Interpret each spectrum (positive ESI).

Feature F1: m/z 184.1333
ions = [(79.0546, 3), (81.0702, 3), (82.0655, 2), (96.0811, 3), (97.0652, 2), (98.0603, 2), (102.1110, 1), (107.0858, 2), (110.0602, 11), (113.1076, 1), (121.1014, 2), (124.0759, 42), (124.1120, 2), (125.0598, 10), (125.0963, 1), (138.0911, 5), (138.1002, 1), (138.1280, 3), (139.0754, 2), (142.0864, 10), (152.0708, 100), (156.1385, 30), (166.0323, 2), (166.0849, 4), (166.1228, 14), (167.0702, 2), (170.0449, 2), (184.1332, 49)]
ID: The ion is C10H18NO2+. Confidence 1.00. Observed at 216 s.
Assigned peaks: 184.1332: C10H18NO2+ (precursor); 166.1228: C10H16NO+ (loss of H2O); 156.1385: C9H18NO+ (loss of CO); 142.0864: C7H12NO2+ (loss of C3H6); 138.0911: C8H12NO+ (loss of C2H6O); 125.0598: C7H9O2+ (loss of C3H9N); 124.0759: C7H10NO+ (loss of C3H8O); 110.0602: C6H8NO+ (loss of C4H10O)

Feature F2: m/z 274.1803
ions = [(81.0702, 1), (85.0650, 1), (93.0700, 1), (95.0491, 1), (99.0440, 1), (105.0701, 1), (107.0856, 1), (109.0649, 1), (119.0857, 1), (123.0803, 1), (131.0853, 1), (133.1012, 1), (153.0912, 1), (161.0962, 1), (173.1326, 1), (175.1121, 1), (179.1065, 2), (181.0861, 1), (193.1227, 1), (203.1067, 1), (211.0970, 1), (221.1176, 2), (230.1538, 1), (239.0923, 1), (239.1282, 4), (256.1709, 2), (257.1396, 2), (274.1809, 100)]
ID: Ion formula probably C17H24NO2+. Confidence 0.84. Observed at 233 s.
Assigned peaks: 274.1809: C17H24NO2+ (precursor); 256.1709: C17H22NO+ (loss of H2O); 230.1538: C15H20NO+ (loss of C2H4O); 203.1067: C13H15O2+ (loss of C4H9N); 193.1227: C12H17O2+ (loss of C5H7N); 179.1065: C11H15O2+ (loss of C6H9N); 175.1121: C12H15O+ (loss of C5H9NO); 173.1326: C13H17+; 161.0962: C11H13O+; 153.0912: C9H13O2+; 131.0853: C10H11+; 123.0803: C8H11O+; 119.0857: C9H11+; 109.0649: C7H9O+; 107.0856: C8H11+; 105.0701: C8H9+; 99.0440: C5H7O2+; 95.0491: C6H7O+; 93.0700: C7H9+; 85.0650: C5H9O+; 81.0702: C6H9+

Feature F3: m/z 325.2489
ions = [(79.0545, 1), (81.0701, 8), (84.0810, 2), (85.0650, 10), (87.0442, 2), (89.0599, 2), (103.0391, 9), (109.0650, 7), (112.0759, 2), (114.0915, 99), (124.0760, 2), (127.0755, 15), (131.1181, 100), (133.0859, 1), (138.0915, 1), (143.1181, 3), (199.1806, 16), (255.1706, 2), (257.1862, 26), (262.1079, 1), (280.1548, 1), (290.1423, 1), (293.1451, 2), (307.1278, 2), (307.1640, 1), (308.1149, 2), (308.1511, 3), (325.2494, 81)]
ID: Likely formula C18H32N2O3 ([M+H]+, ion C18H33N2O3+). Confidence 0.85. Observed at 237 s.
Assigned peaks: 325.2494: C18H33N2O3+ (precursor); 257.1862: C13H25N2O3+ (loss of C5H8); 199.1806: C11H23N2O+; 131.1181: C6H15N2O+; 127.0755: C7H11O2+; 114.0915: C6H12NO+; 109.0650: C7H9O+; 103.0391: C4H7O3+; 85.0650: C5H9O+; 81.0701: C6H9+

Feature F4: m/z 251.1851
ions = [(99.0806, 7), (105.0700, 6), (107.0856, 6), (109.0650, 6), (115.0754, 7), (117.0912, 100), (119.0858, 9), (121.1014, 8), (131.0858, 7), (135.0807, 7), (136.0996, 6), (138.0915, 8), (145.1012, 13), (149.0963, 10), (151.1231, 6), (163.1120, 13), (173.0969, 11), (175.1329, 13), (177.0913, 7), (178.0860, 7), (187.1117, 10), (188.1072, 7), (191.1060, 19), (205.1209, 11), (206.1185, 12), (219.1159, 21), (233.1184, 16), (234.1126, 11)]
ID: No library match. Ranked ion formulas (unconfirmed): C12H27O5+ 0.14. Low-mass fragments fit 151.1231 C9H15N2+, 138.0915 C8H12NO+, 117.0912 C6H13O2+. Observed at 271 s.

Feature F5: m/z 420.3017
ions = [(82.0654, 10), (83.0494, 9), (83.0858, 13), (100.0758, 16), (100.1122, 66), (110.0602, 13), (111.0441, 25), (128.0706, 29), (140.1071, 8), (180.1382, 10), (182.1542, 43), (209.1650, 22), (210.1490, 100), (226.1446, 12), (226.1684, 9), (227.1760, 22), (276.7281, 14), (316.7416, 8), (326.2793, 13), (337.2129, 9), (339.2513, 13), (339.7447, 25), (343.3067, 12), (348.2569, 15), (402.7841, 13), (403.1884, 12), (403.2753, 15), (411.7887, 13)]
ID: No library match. Formula: undetermined. Neutral losses: NH3 to 403.2753. Low-mass fragments fit 140.1071 C8H14NO+, 128.0706 C6H10NO2+, 111.0441 C6H7O2+, 110.0602 C6H8NO+, 100.1122 C6H14N+, 100.0758 C5H10NO+, 83.0858 C6H11+, 83.0494 C5H7O+, 82.0654 C5H8N+. Observed at 283 s.

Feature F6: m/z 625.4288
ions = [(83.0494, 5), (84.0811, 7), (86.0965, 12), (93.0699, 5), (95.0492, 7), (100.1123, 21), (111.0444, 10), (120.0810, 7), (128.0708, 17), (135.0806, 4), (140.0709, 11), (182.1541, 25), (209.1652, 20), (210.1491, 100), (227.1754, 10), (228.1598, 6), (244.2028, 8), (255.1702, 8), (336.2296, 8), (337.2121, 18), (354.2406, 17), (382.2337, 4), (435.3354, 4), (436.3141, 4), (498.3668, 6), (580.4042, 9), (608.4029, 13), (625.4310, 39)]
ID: Likely formula C31H56N6O7 ([M+H]+, ion C31H57N6O7+). Confidence 0.81. Observed at 288 s.
Assigned peaks: 625.4310: C31H57N6O7+ (precursor); 608.4029: C31H54N5O7+ (loss of NH3); 436.3141: C19H42N5O6+; 382.2337: C19H32N3O5+; 354.2406: C20H34O5+•; 337.2121: C18H29N2O4+; 255.1702: C13H23N2O3+; 244.2028: C12H26N3O2+; 228.1598: C12H22NO3+; 227.1754: C12H23N2O2+; 210.1491: C12H20NO2+; 209.1652: C12H21N2O+; 182.1541: C11H20NO+; 140.0709: C7H10NO2+; 135.0806: C9H11O+; 128.0708: C6H10NO2+; 120.0810: C8H10N+; 111.0444: C6H7O2+; 100.1123: C6H14N+; 95.0492: C6H7O+; 93.0699: C7H9+; 86.0965: C5H12N+; 84.0811: C5H10N+; 83.0494: C5H7O+

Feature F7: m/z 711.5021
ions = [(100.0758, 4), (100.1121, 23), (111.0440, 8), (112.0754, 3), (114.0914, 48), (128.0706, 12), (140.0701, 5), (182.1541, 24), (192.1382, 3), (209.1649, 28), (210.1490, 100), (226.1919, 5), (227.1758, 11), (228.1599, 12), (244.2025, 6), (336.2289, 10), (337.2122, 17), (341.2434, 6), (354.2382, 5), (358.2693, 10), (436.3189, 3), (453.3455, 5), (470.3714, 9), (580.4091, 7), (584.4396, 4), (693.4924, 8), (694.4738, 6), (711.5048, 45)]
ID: Likely formula C36H66N6O8 ([M+H]+, ion C36H67N6O8+). Confidence 0.72. Observed at 301 s.
Assigned peaks: 711.5048: C36H67N6O8+ (precursor); 694.4738: C36H64N5O8+ (loss of NH3); 693.4924: C36H65N6O7+ (loss of H2O); 470.3714: C24H48N5O4+; 354.2382: C18H32N3O4+; 341.2434: C18H33N2O4+; 337.2122: C18H29N2O4+; 336.2289: C18H30N3O3+; 244.2025: C12H26N3O2+; 228.1599: C12H22NO3+; 227.1758: C12H23N2O2+; 226.1919: C12H24N3O+; 210.1490: C12H20NO2+; 209.1649: C12H21N2O+; 182.1541: C11H20NO+; 140.0701: C7H10NO2+; 128.0706: C6H10NO2+; 114.0914: C6H12NO+; 111.0440: C6H7O2+; 100.1121: C6H14N+

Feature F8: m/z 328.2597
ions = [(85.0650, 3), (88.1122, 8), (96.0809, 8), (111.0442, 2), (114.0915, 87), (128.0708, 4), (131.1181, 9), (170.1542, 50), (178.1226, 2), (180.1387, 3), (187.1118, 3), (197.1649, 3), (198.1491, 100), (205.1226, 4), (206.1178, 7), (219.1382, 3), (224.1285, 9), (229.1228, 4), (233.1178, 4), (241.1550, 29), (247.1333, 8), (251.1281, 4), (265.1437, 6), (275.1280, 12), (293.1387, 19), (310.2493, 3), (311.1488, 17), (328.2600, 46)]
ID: Likely formula C17H33N3O3 ([M+H]+, ion C17H34N3O3+). Confidence 0.88. Observed at 312 s.
Assigned peaks: 328.2600: C17H34N3O3+ (precursor); 241.1550: C12H21N2O3+ (loss of C5H13N); 198.1491: C11H20NO2+; 170.1542: C10H20NO+; 131.1181: C6H15N2O+; 128.0708: C6H10NO2+; 114.0915: C6H12NO+; 96.0809: C6H10N+; 88.1122: C5H14N+

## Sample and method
Source given for the study: Ocean Environmental Samples
Mass spectrometer: Q Exactive
Study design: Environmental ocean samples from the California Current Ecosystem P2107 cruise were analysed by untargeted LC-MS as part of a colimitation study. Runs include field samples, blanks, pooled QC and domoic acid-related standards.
Sample metadata: method: Q Exactive
Dataset: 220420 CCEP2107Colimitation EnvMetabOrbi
